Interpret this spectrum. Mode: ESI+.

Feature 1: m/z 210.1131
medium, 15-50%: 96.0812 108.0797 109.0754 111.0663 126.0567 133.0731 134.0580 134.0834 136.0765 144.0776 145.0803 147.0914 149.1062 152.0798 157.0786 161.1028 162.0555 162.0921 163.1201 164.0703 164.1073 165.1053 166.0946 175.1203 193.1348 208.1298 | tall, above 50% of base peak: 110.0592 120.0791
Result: Mass differences fit CH2O2 to 164.1073, C2H6O to 164.0703. By mass alone: 149.1062 C9H13N2+, 108.0797 C7H10N+, 96.0812 C6H10N+. It comes off at 0.6 min.

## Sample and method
Species: Homo sapiens
Instrument: maXis
Study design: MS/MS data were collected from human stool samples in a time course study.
Material: stool
Method: maXis instrument, MS/MS
Title: Human Stool Study from Human Stool
